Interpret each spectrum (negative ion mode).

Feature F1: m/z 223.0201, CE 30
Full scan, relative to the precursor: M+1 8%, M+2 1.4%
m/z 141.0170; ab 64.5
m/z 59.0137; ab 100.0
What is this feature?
Probably not a sample metabolite as such: salt cluster ion, C6H9O6Na2-. Estimated probability 0.97. Eluted at 20.0 min.

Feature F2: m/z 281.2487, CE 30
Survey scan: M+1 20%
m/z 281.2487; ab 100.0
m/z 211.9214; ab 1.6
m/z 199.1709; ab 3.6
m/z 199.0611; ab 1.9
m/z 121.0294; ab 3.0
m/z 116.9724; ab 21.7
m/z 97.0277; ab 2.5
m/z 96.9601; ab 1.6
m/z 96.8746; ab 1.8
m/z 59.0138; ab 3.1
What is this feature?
Tentative composition C18H33O2-. Eluted at 19.8 min.

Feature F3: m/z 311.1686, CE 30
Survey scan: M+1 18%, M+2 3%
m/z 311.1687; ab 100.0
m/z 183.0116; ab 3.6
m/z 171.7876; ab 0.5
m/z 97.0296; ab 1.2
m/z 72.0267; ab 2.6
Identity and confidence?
Tentative composition C17H27O3S-. Estimated probability 0.55. Eluted at 20.2 min.
Possible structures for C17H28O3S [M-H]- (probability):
- C11-LAS, CCCCCCC(CCCC)c1ccc(S(=O)(=O)O)cc1: 0.23
- 4-undecan-3-ylbenzenesulfonic acid, CCCCCCCCC(CC)c1ccc(S(=O)(=O)O)cc1: 0.06
- none of these: 0.71

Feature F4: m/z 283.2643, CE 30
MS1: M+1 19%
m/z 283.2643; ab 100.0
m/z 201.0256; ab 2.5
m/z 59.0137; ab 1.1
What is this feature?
Composition C18H35O2-; not identified further. Eluted at 19.8 min.

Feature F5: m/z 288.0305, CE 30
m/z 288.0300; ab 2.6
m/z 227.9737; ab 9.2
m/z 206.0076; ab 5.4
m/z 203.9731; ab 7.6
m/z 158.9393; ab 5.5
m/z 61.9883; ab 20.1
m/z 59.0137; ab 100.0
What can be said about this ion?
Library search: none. Ranked ion formulas (unconfirmed): C7H15NO7PS-, score 0.09. Small ions: 59.0137 C2H3O2-. The spectrum may be mixed. Eluted at 20.1 min.

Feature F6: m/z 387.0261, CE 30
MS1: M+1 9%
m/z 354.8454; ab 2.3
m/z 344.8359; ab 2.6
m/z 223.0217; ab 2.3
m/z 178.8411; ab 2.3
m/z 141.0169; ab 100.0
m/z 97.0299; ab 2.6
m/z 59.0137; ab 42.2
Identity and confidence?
Probably not a sample metabolite as such: salt cluster ion, C10H15O10Na4-. Estimated probability 0.86. Eluted at 19.8 min.

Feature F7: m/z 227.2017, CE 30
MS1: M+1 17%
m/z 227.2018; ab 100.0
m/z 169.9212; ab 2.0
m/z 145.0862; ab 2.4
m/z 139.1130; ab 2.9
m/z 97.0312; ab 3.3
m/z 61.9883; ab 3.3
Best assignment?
Composition C14H27O2-; not identified further. Eluted at 19.9 min.

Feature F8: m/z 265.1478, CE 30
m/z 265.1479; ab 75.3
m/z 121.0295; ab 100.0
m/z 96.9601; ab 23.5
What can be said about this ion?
Tentative composition C12H25O4S-. The spectrum may be mixed. Eluted at 20.2 min.

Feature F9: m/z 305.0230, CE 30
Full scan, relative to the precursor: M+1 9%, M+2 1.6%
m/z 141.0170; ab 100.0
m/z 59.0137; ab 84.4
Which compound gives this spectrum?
Probably not a sample metabolite as such: salt cluster ion, C8H12O8Na3-. Estimated probability 0.96. Eluted at 20.1 min.

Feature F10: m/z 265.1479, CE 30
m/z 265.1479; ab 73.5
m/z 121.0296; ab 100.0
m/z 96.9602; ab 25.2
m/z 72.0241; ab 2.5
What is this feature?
Composition C12H25O4S-; not identified further. A better scan would help confirm this. The spectrum may be mixed. Eluted at 20.0 min.

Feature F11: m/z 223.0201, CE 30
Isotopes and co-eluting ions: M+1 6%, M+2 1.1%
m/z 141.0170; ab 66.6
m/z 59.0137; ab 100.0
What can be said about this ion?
Probably not a sample metabolite as such: salt cluster ion, C6H9O6Na2-. Estimated probability 0.97. Eluted at 20.2 min.

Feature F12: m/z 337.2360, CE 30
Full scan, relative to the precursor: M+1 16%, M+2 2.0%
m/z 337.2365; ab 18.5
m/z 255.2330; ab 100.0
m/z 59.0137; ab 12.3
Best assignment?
Tentative composition C18H34NaO4-. This ion alone may not settle the call. Estimated probability 0.76. Eluted at 19.8 min.

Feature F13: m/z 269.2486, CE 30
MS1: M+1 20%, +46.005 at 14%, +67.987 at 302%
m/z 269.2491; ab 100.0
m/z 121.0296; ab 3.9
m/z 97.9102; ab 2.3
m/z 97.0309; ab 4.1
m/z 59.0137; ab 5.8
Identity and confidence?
Tentative composition C17H33O2-. Eluted at 19.9 min.

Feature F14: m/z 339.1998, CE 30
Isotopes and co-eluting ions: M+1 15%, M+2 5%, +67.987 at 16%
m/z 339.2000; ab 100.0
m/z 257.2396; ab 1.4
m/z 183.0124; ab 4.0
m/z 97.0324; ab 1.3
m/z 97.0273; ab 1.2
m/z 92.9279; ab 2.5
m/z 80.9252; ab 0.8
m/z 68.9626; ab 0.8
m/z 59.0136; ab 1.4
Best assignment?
Tentative composition C19H31O3S-. Eluted at 19.9 min.

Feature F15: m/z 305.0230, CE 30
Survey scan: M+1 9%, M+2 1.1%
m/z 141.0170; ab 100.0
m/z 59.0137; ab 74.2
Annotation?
Probably not a sample metabolite as such: salt cluster ion, C8H12O8Na3-. Estimated probability 0.96. Eluted at 20.0 min.

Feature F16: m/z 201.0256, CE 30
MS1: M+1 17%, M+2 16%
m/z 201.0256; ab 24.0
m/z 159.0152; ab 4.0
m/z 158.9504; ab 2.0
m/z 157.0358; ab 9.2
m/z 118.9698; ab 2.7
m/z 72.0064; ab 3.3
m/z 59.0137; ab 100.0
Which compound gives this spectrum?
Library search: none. Ranked ion formulas (unconfirmed): C5H5N4O5-, score 0.12. Eluted at 20.1 min.

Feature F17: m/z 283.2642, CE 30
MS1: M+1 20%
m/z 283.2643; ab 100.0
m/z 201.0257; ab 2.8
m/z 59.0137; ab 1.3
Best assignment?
Composition C18H35O2-; not identified further. Eluted at 20.0 min.

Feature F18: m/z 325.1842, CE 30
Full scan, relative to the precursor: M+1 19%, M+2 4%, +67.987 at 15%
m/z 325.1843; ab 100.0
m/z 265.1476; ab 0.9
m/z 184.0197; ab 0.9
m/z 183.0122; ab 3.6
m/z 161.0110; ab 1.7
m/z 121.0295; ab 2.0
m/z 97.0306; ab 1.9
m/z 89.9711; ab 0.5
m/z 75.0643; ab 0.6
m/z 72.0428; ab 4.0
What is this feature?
Ion C18H29O3S-, likely [M-H]- of C18H30O3S; structure open. A better scan would help confirm this. Estimated probability 0.91. Eluted at 19.9 min.
Possible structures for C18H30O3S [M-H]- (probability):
- Dodecylbenzenesulfonic acid, CCCCCCCCCCCCc1ccc(S(=O)(=O)O)cc1: 0.30
- 4-dodecan-3-ylbenzenesulfonic acid, CCCCCCCCCC(CC)c1ccc(S(=O)(=O)O)cc1: 0.08
- 2-dodecylbenzenesulfonic acid, CCCCCCCCCCCCc1ccccc1S(=O)(=O)O: 0.08
- 3-dodecylbenzenesulfonic acid, CCCCCCCCCCCCc1cccc(S(=O)(=O)O)c1: 0.05
- 4-dodecan-5-ylbenzenesulfonic acid, CCCCCCCC(CCCC)c1ccc(S(=O)(=O)O)cc1: 0.03
- none of these: 0.46

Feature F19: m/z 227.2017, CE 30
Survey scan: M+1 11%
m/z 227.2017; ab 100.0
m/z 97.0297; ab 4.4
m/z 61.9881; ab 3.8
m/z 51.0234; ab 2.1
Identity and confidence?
Composition C14H27O2-; not identified further. Eluted at 20.1 min.

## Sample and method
Sample origin: Mus musculus
Instrument: Thermo Q Exactive Plus Orbitrap
Study design: Mouse N2A cells lacking Piezo1 were transfected with an empty tdTomato vector (mock), TMEM120A or TMEM120B. Lipid profiles were compared to test whether TMEM120A changes cellular lipid content, which could explain its inhibition of PIEZO2 channels.
Sample metadata: strain: N2A Piezo1 knockout cell line; time: 48 hours after transfection; method: negative ionization, reversed phase lipidomics; material: Neuro2A cells; chromatography: Reversed phase; Agilent InfinityLab Poroshell 120 EC-C18 (100 x 3mm,2.7um)
Data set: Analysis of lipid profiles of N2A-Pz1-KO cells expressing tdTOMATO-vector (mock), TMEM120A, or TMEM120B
